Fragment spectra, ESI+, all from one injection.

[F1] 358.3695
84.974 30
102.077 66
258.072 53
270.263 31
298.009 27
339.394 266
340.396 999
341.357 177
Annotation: Tentative composition C22H48NO2+. Observed at 1673 s.

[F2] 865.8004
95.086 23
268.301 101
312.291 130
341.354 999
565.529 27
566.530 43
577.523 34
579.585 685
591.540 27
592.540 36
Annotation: Tentative composition C53H105N2O6+. A better scan would help confirm this. Observed at 1699 s.
Assigned peaks: 579.585: C37H75N2O2+ | 341.354: C21H45N2O+ | 312.291: C19H38NO2+ | 268.301: C18H38N+

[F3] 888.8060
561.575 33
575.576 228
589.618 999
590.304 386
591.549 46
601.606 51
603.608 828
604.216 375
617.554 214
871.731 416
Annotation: The ion is C56H106NO6+. Observed at 1682 s.

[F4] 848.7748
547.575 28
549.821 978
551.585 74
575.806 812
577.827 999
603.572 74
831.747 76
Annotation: Tentative composition C53H102NO6+. Much of the strong signal is not assigned to this ion. Observed at 1674 s.

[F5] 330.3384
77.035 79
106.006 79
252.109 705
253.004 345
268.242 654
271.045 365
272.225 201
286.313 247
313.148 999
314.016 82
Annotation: Tentative composition C20H44NO2+. Much of the strong signal is not assigned to this ion. Observed at 1675 s.

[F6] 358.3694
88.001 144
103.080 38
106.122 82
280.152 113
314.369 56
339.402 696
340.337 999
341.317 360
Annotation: The ion is C22H48NO2+. Observed at 1701 s.

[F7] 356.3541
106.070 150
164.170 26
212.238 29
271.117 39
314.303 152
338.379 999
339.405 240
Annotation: The ion is C22H46NO2+. Much of the strong signal is not assigned to this ion. Observed at 1680 s.

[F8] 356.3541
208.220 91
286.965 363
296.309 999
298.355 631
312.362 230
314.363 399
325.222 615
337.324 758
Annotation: The ion is C22H46NO2+. Much of the strong signal is not assigned to this ion. Observed at 1689 s.

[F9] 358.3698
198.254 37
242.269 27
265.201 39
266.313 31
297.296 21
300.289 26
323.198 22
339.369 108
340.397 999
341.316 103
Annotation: The ion is C22H48NO2+. A better scan would help confirm this. Observed at 1682 s.

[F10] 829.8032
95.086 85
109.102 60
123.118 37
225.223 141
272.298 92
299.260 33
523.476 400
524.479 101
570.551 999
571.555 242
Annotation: Low-mass fragments fit 109.102 C8H13+, 95.086 C7H11+. Formula: undetermined. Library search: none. Observed at 1666 s.

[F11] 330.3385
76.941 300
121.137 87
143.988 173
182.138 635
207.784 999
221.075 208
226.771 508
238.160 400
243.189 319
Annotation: Tentative composition C20H44NO2+. Much of the strong signal is not assigned to this ion. Observed at 1666 s.

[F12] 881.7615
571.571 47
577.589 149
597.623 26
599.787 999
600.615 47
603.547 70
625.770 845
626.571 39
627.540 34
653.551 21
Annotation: The ion is C55H102NaO6+. A better scan would help confirm this. Much of the strong signal is not assigned to this ion. Observed at 1694 s.

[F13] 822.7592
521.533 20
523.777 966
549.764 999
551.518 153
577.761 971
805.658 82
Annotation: Tentative composition C51H100NO6+. A better scan would help confirm this. Much of the strong signal is not assigned to this ion. Observed at 1668 s.

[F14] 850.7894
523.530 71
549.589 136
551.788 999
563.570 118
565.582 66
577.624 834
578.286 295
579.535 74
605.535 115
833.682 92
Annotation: Tentative composition C53H104NO6+. Observed at 1692 s.

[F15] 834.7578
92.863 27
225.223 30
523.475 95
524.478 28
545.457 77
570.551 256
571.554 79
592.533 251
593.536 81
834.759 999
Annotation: Tentative composition C52H100NO6+. A better scan would help confirm this. Observed at 1668 s.
Assigned peaks: 834.759: precursor | 592.533: C37H70NO4+ | 570.551: C35H72NO4+ | 523.475: C33H63O4+ | 225.223: C15H29O+

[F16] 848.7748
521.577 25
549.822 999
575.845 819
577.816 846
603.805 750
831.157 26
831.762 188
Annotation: Tentative composition C53H102NO6+. Much of the strong signal is not assigned to this ion. Observed at 1666 s.

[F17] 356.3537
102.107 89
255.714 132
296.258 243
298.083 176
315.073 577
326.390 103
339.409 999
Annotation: Tentative composition C22H46NO2+. Much of the strong signal is not assigned to this ion. Observed at 1699 s.

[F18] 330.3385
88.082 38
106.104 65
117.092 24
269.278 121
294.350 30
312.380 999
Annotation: Tentative composition C20H44NO2+. Much of the strong signal is not assigned to this ion. Observed at 1693 s.

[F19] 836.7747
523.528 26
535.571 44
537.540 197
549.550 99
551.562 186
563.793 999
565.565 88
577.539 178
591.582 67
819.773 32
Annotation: Tentative composition C52H102NO6+. Much of the strong signal is not assigned to this ion. Observed at 1687 s.

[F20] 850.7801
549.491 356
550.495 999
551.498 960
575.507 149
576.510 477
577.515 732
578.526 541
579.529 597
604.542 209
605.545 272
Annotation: Tentative composition C53H102NO6+. What was isolated is the M+2 isotope of that ion. Observed at 1669 s.

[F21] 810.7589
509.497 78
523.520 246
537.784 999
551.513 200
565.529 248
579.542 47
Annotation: Tentative composition C50H100NO6+. Much of the strong signal is not assigned to this ion. Observed at 1681 s.

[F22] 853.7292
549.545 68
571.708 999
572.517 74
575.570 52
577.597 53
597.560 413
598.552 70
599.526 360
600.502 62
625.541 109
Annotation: The ion is C53H98NaO6+. A better scan would help confirm this. Observed at 1673 s.

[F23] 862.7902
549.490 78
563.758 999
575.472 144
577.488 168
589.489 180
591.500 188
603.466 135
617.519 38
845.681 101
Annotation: The ion is C54H104NO6+. A better scan would help confirm this. Observed at 1680 s.

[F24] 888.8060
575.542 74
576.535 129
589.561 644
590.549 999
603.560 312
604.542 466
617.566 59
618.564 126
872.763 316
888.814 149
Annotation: Tentative composition C56H106NO6+. Observed at 1681 s.

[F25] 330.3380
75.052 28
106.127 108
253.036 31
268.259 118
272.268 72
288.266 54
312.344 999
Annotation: Tentative composition C20H44NO2+. A better scan would help confirm this. Much of the strong signal is not assigned to this ion. Observed at 1702 s.

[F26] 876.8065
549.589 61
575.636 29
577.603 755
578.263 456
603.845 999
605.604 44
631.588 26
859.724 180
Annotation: Tentative composition C55H106NO6+. Much of the strong signal is not assigned to this ion. Observed at 1693 s.

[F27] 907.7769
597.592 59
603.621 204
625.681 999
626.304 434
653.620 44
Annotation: The ion is C57H104NaO6+. A better scan would help confirm this. Observed at 1694 s.

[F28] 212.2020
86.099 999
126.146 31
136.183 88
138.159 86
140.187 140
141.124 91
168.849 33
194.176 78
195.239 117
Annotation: Tentative composition C13H26NO+. Much of the strong signal is not assigned to this ion. Observed at 1679 s.

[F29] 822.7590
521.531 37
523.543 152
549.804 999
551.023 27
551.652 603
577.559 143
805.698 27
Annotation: Tentative composition C51H100NO6+. Much of the strong signal is not assigned to this ion. Observed at 1676 s.

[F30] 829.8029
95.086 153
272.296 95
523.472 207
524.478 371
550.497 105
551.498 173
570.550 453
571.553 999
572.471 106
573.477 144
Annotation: Low-mass fragments fit 95.086 C7H11+. Formula: undetermined. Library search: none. Observed at 1675 s.

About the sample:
Organism or sample type: Homo sapiens
Acquired on: LTQ Orbitrap Velos
Strain: HEK293T
Time: 48 h
Treatment: viral protein orf7a plasmid
Material: cells
Project: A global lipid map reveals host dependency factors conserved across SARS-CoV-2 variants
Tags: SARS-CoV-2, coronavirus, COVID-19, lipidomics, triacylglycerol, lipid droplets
